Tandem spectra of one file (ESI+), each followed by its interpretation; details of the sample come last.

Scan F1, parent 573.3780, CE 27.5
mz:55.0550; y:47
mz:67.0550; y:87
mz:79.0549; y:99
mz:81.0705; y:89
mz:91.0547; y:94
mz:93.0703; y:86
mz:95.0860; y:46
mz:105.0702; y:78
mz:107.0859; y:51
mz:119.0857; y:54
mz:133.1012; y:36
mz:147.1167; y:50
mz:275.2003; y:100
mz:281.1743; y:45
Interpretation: The ion is C34H53O7+. (p = 0.95).
Peaks:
- 55.0550 C4H7+
- 67.0550 C5H7+
- 79.0549 C6H7+
- 81.0705 C6H9+
- 91.0547 C7H7+
- 93.0703 C7H9+
- 95.0860 C7H11+
- 105.0702 C8H9+
- 107.0859 C8H11+
- 119.0857 C9H11+
- 133.1012 C10H13+
- 147.1167 C11H15+

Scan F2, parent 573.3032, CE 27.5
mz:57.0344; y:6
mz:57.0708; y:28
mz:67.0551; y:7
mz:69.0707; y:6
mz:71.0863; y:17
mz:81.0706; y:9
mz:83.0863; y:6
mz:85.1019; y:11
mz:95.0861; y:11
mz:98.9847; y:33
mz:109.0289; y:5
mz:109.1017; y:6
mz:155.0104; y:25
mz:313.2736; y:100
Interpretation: Likely the lipid LPI 16:0 (C25H49O12P, [M+H]+). (p = 0.79).
Peaks:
- 57.0344 C3H5O+
- 57.0708 C4H9+
- 67.0551 C5H7+
- 69.0707 C5H9+
- 71.0863 C5H11+
- 81.0706 C6H9+
- 83.0863 C6H11+
- 85.1019 C6H13+
- 95.0861 C7H11+
- 98.9847 H4O4P+
- 109.0289 C6H5O2+
- 109.1017 C8H13+
- 155.0104 C3H8O5P+
- 313.2736 C19H37O3+

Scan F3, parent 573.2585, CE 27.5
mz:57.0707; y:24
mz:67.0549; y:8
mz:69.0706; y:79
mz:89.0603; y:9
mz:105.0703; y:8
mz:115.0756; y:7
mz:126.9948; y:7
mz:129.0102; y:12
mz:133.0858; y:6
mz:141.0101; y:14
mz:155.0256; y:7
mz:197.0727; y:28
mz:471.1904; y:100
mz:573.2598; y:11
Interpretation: By mass alone: 115.0756 C6H11O2+, 105.0703 C8H9+, 89.0603 C4H9O2+.

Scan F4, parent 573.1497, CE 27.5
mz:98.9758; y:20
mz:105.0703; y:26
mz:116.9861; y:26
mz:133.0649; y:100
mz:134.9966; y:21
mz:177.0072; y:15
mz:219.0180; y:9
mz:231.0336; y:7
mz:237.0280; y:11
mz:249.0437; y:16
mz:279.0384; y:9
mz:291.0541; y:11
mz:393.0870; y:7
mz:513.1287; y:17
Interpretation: Mass differences fit C12H20O10 to 249.0437. By mass alone: 105.0703 C8H9+.

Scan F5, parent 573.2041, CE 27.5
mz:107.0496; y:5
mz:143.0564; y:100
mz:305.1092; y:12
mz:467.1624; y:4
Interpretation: Candidate ion formulas, none certain: C23H33N4O13+, score 0.09.

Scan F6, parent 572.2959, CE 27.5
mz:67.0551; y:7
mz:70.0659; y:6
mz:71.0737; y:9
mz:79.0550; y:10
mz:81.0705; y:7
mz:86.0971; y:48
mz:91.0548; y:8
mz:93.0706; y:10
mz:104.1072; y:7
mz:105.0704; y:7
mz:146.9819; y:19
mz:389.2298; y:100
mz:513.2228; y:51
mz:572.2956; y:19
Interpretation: Mass differences fit C3H9N to 513.2228. Candidate ion formulas, none certain: C26H48NNaO9P+, score 0.54. The first would be C26H48NO9P as [M+Na]+. Assuming C26H48NNaO9P+: assigned ions: 513.2228 C23H39NaO9P+, 146.9819 C2H5NaO4P+, 105.0704 C8H9+, 104.1072 C5H14NO+, 93.0706 C7H9+, 91.0548 C7H7+, 86.0971 C5H12N+, 81.0705 C6H9+, 79.0550 C6H7+, 70.0659 C4H8N+, 67.0551 C5H7+.

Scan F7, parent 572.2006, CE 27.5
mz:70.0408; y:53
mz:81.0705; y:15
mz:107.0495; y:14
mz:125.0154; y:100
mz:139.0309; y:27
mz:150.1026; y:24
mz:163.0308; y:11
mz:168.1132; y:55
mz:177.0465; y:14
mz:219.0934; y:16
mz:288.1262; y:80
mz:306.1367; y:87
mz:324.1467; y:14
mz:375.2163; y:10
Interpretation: By mass alone: 168.1132 C8H14N3O+, 150.1026 C8H12N3+, 107.0495 C7H7O+, 81.0705 C6H9+. Candidate ion formulas, none certain: C24H35N3O11P+, score 0.23.

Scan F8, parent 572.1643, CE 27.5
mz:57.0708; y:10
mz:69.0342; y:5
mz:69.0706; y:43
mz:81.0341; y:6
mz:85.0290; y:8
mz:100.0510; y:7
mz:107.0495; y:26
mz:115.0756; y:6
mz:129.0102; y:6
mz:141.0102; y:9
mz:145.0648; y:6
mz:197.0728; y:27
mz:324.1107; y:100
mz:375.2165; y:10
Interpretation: By mass alone: 145.0648 C10H9O+, 115.0756 C6H11O2+, 107.0495 C7H7O+, 100.0510 C3H6N3O+, 85.0290 C4H5O2+, 81.0341 C5H5O+.

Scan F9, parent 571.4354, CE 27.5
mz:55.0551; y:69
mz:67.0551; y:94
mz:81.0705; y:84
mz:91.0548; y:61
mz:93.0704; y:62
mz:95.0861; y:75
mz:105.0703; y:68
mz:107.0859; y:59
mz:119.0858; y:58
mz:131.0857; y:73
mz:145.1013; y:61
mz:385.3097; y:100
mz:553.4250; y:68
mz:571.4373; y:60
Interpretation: The ion is C36H59O5+. (p = 0.96).
Peaks:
- 55.0551 C4H7+
- 67.0551 C5H7+
- 81.0705 C6H9+
- 91.0548 C7H7+
- 93.0704 C7H9+
- 95.0861 C7H11+
- 105.0703 C8H9+
- 107.0859 C8H11+
- 119.0858 C9H11+
- 131.0857 C10H11+
- 145.1013 C11H13+
- 553.4250 C36H57O4+
- 571.4373 precursor

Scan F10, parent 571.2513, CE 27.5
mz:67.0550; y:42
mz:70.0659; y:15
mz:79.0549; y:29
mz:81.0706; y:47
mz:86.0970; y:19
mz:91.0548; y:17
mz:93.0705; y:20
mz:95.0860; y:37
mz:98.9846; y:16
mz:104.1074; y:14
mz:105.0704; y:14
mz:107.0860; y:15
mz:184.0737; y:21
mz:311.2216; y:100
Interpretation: By mass alone: 107.0860 C8H11+, 105.0704 C8H9+, 104.1074 C5H14NO+, 95.0860 C7H11+, 93.0705 C7H9+, 91.0548 C7H7+, 86.0970 C5H12N+, 81.0706 C6H9+, 79.0549 C6H7+. Commonly read as 91.0548 (benzyl or tropylium), though other structures fit.

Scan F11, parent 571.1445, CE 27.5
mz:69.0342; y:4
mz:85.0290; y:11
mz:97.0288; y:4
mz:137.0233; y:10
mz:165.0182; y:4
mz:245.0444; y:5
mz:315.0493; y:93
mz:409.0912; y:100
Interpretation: Ion C28H27O13+, likely [M+H]+ of C28H26O13; structure open.

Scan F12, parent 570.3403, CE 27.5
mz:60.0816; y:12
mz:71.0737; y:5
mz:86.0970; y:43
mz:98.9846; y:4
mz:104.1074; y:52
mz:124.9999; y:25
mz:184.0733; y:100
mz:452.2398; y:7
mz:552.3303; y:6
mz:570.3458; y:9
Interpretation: Candidate ion formulas, none certain: C26H53NO10P+, score 0.68; C31H49NNaO7+, score 0.28. The first would be C26H52NO10P as [M+H]+. Assuming C26H53NO10P+: main product ions: 552.3303 C26H51NO9P+, 184.0733 C5H15NO4P+, 124.9999 C2H6O4P+, 104.1074 C5H14NO+, 98.9846 H4O4P+, 86.0970 C5H12N+, 60.0816 C3H10N+.

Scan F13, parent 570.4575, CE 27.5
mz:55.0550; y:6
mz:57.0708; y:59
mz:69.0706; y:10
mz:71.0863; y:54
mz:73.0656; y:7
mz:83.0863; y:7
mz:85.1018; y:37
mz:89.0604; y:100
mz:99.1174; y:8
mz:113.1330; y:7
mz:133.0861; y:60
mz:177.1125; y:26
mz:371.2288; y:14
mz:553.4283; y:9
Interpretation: Tentatively CCCCCCCCCCCCCOCCOCCOCCOCCOCCOCCOCCOCCO or a related isomer (C29H60O9, [M+NH4]+). Likely class: Organooxygen compounds. (p = 0.52).
Peaks:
- 55.0550 C4H7+
- 57.0708 C4H9+
- 69.0706 C5H9+
- 71.0863 C5H11+
- 73.0656 C4H9O+
- 83.0863 C6H11+
- 85.1018 C6H13+
- 89.0604 C4H9O2+
- 99.1174 C7H15+
- 113.1330 C8H17+
- 133.0861 C6H13O3+
- 177.1125 C8H17O4+
- 371.2288 C16H35O9+
Candidates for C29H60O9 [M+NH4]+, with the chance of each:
- CCCCCCCCCCCCCOCCOCCOCCOCCOCCOCCOCCOCCO (0.41)
- CC(C)CCCCCCCCCCOCCOCCOCCOCCOCCOCCOCCOCCO (0.10)
- something else (0.49)

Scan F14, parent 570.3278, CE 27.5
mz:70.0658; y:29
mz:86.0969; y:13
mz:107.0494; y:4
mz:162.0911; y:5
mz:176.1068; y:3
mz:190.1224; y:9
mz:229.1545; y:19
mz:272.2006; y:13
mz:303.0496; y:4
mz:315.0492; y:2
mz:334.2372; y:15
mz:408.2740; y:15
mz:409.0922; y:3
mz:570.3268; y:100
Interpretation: Tentative composition C29H48NO10+. The call may need more than this one scan. (p = 0.66).
Peaks:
- 107.0494 C7H7O+
- 162.0911 C10H12NO+
- 176.1068 C11H14NO+
- 190.1224 C12H16NO+
- 570.3268 precursor

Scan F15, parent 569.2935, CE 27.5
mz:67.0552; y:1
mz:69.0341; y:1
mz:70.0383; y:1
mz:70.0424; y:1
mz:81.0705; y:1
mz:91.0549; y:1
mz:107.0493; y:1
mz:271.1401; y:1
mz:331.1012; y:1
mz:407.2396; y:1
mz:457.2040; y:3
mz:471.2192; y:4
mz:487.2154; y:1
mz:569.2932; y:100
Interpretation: By mass alone: 107.0493 C7H7O+, 91.0549 C7H7+, 81.0705 C6H9+, 69.0341 C4H5O+. Commonly read as 91.0549 (benzyl or tropylium), though other structures fit.

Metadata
Species named by the depositors: Cucurbita moschata
Acquired on: Q Exactive
Study: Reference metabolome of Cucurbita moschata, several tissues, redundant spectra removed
